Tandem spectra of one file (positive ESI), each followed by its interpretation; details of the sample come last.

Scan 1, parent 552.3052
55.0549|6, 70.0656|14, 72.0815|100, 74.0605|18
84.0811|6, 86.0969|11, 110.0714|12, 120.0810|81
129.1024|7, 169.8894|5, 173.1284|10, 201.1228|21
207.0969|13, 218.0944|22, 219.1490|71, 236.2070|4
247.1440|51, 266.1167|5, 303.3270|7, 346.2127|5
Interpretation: Small ions: 173.1284 C8H17N2O2+, 129.1024 C6H13N2O+, 120.0810 C8H10N+, 110.0714 C5H8N3+, 86.0969 C5H12N+, 84.0811 C5H10N+, 74.0605 C3H8NO+, 70.0656 C4H8N+. Commonly read as 120.0810 (phenylalanine immonium), though other structures fit. Eluted at 533 s.

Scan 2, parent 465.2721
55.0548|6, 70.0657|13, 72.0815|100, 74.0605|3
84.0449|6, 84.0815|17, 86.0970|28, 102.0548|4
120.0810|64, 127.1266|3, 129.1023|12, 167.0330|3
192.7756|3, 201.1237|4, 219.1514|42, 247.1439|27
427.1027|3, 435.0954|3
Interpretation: Small ions: 129.1023 C6H13N2O+, 120.0810 C8H10N+, 86.0970 C5H12N+, 84.0449 C4H6NO+, 70.0657 C4H8N+. Commonly read as 120.0810 (phenylalanine immonium), 86.0970 (leucine or isoleucine immonium), though other structures fit. Eluted at 533 s.

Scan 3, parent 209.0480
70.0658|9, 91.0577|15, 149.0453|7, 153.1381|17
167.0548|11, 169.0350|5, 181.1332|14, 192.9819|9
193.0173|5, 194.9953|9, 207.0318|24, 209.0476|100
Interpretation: Likely siloxane background ion. This scan alone may not settle the call. Eluted at 489 s.

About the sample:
Organism or sample type: Bacillus subtilis
Study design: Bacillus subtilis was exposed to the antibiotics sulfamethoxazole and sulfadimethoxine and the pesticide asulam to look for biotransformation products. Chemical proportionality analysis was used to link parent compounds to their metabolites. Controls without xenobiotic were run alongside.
Treatment: sulfamethoxazole
Study: ChemProp2-Xenobiotic Metabolism
